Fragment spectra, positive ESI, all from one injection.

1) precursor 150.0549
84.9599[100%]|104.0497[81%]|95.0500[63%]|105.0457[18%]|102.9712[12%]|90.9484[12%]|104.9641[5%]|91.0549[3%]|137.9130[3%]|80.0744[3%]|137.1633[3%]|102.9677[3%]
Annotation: The ion is C8H8NO2+. Retention 4.2 min.
Ranked candidates for C8H7NO2 [M+H]+: 3H-indole-2,3-diol, OC1=Nc2ccccc2C1O 0.05; 2-imino-2-phenylacetic acid, N=C(C(=O)O)c1ccccc1 0.04; 2-phenyliminoacetic acid, O=C(O)C=Nc1ccccc1 0.03; not listed 0.88
Peak assignments: 104.0497 = C7H6N+ (CH2O2 lost); 95.0500 = C6H7O+ (C2HNO lost)

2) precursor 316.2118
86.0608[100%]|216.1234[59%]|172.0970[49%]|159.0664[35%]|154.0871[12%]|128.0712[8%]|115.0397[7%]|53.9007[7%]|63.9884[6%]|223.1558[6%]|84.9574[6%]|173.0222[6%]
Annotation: Ion formula probably C16H30NO5+. Retention 5.3 min.
Peak assignments: 216.1234 = C10H18NO4+ (C6H12O lost); 172.0970 = C8H14NO3+ (C8H16O2 lost); 159.0664 = C7H11O4+ (C9H19NO lost); 154.0871 = C8H12NO2+ (C8H18O3 lost); 128.0712 = C6H10NO2+ (C10H20O3 lost); 115.0397 = C5H7O3+; 86.0608 = C4H8NO+

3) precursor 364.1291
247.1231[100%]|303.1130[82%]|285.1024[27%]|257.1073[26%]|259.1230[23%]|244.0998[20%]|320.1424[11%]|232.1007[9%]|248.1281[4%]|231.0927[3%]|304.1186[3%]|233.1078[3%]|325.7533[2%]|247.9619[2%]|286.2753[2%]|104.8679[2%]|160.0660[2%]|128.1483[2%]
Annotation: Candidate ion formulas, none certain: C20H18N3O4+, score 0.78. Top candidate: [M+H]+ of C20H17N3O4. Under C20H18N3O4+: assigned ions: 303.1130 C19H15N2O2+, 285.1024 C19H13N2O+, 259.1230 C18H15N2+, 257.1073 C18H13N2+, 247.1231 C17H15N2+. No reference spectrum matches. Retention 5.0 min.

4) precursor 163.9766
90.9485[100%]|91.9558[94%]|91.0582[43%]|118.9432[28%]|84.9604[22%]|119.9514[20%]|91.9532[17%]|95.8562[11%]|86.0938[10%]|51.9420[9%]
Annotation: Reads as inorganic or metal-containing ion. Retention 3.7 min.

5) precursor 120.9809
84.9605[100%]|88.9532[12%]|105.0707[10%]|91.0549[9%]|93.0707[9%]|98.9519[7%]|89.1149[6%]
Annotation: Reads as inorganic or metal-containing ion. Retention 5.6 min.

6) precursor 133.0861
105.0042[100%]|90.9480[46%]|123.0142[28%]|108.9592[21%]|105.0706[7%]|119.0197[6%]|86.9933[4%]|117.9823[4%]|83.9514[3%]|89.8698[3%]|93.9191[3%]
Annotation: Ion formula probably C6H13O3+. Some main peaks are unassigned, so the spectrum may be mixed. Retention 4.1 min.

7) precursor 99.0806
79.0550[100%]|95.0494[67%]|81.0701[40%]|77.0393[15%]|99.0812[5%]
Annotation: C6H11O+; most likely C6H10O as [M+H]+. No structure assigned. Retention 4.7 min.

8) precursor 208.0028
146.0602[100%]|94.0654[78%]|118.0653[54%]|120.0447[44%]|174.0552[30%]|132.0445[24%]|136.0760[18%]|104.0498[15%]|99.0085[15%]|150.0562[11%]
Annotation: Formula: undetermined. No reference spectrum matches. Retention 4.1 min.

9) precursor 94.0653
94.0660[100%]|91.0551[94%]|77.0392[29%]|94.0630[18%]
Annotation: The ion is C6H8N+. Possibly formed in the source. Retention 4.2 min.

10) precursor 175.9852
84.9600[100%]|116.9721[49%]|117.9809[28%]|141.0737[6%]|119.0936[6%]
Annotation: Reads as inorganic or metal-containing ion. Retention 4.5 min.

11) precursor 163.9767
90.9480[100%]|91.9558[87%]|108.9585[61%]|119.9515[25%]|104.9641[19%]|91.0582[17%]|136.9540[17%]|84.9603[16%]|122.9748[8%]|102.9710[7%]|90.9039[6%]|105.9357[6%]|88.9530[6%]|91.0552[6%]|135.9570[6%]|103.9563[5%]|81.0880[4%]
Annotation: Reads as inorganic or metal-containing ion. Retention 4.3 min.

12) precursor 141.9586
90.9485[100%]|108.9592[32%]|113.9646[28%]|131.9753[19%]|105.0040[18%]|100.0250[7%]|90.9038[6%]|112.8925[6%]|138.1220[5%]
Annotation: Reads as inorganic or metal-containing ion. Retention 3.8 min.

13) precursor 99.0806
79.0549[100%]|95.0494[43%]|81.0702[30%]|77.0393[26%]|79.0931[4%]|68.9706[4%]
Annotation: C6H11O+; most likely C6H10O as [M+H]+. No structure assigned. Retention 5.1 min.

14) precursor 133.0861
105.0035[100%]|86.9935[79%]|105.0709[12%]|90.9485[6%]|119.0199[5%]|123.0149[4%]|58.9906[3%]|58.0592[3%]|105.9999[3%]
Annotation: Ion formula probably C6H13O3+. Some main peaks are unassigned, so the spectrum may be mixed. Retention 5.1 min.

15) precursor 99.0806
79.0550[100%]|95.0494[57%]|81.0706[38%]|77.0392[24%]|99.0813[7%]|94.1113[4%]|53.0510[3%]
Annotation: C6H11O+; most likely C6H10O as [M+H]+. No structure assigned. Retention 3.9 min.

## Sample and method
Instrument: Thermo Fusion
Run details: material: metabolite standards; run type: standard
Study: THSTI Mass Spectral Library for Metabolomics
